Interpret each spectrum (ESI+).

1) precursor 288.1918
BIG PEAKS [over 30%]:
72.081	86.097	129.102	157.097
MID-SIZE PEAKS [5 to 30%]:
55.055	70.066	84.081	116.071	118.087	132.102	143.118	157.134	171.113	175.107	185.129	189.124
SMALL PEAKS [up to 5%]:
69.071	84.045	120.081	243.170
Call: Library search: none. No confident formula. Observed at 111 s.

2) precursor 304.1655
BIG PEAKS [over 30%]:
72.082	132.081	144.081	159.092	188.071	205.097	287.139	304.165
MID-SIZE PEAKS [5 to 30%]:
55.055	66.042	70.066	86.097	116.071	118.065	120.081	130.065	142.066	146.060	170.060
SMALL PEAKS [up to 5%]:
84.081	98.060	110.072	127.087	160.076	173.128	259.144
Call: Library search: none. No confident formula. Observed at 112 s.

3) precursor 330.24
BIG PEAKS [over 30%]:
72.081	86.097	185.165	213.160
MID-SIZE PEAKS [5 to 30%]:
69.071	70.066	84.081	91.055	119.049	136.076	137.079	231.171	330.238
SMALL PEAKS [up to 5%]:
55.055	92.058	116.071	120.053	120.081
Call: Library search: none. No confident formula. Observed at 114 s.

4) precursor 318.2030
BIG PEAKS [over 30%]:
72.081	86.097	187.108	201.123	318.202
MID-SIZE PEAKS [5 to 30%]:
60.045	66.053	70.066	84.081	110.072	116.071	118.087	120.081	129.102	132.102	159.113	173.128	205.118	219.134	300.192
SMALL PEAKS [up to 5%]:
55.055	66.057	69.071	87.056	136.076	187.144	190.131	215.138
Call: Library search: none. No confident formula. Observed at 115 s.

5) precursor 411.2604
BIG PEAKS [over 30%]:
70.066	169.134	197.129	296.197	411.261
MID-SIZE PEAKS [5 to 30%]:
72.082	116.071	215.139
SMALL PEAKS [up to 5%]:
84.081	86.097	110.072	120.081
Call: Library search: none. No confident formula. Observed at 117 s.

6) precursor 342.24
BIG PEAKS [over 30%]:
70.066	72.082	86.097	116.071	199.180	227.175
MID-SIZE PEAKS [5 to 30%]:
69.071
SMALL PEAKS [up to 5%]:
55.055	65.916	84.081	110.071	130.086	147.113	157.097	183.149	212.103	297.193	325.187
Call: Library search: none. No confident formula. Observed at 117 s.

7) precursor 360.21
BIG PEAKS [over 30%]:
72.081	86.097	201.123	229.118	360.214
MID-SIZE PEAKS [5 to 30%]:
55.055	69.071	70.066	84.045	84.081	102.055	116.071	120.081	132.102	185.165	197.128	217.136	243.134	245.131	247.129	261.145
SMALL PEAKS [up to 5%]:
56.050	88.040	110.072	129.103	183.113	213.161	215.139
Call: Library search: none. No confident formula. Observed at 117 s.

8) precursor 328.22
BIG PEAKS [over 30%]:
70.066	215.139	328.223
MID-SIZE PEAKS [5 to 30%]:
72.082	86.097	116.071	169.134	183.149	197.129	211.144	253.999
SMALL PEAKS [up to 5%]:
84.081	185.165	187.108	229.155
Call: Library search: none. No confident formula. Observed at 118 s.

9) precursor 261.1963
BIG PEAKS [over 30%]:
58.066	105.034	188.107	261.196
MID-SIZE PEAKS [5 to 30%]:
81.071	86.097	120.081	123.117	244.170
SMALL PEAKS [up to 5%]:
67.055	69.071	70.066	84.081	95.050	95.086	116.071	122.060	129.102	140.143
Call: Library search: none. No confident formula. Observed at 118 s.

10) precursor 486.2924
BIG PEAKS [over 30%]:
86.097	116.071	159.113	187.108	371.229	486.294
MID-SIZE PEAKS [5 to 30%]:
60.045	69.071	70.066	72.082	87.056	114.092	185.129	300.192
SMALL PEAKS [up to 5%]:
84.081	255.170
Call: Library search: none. No confident formula. Observed at 120 s.

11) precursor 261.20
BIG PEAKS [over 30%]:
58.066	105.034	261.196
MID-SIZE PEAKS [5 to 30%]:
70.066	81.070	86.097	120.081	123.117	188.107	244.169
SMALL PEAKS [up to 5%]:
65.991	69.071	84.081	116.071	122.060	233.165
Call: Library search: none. No confident formula. Observed at 121 s.

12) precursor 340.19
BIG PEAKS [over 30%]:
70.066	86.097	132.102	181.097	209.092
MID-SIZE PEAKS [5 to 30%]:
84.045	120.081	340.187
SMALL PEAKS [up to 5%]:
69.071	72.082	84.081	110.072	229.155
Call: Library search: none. No confident formula. Observed at 121 s.

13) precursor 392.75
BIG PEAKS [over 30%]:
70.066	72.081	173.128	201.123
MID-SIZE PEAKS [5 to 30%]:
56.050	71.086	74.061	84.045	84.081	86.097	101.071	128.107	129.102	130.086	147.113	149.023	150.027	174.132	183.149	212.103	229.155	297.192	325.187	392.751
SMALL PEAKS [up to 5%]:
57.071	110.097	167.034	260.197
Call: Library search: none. No confident formula. Observed at 121 s.

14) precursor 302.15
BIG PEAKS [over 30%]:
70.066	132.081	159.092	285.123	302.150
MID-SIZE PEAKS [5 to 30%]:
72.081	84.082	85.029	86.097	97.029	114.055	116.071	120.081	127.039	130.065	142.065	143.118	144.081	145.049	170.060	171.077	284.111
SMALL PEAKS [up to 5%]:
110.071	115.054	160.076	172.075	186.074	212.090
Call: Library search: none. No confident formula. Observed at 122 s.

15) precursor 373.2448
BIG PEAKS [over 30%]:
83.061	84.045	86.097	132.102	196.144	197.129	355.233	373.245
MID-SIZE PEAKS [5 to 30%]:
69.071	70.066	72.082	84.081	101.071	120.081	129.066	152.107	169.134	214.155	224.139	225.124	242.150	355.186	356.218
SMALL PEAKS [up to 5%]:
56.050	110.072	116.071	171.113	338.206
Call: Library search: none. No confident formula. Observed at 123 s.

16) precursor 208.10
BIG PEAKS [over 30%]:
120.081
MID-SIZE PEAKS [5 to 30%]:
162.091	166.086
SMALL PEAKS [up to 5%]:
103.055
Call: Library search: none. No confident formula. Observed at 123 s.

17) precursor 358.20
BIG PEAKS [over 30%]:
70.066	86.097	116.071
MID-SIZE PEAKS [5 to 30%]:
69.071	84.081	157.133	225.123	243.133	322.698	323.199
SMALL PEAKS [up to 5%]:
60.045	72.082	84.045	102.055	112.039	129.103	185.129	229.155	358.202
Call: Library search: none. No confident formula. Observed at 123 s.

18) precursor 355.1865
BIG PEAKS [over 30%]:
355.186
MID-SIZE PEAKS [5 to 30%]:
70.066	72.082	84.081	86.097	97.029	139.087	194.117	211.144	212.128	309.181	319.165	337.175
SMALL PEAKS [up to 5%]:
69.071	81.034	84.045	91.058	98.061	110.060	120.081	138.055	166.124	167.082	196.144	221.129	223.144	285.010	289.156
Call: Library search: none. No confident formula. Observed at 124 s.

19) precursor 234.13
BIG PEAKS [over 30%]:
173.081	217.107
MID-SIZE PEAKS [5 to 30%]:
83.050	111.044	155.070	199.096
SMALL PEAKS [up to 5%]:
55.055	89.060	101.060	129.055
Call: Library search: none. No confident formula. Observed at 125 s.

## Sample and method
Species: Arthrinium phaeospermum
Instrument: Q Exactive Plus
Preparation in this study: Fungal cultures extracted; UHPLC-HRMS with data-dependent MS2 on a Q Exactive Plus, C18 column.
Method: UHPLC-HRMS ddMS2 C18 Q Exactive Plus
Dataset: environmental fungi dataset 01
Accession: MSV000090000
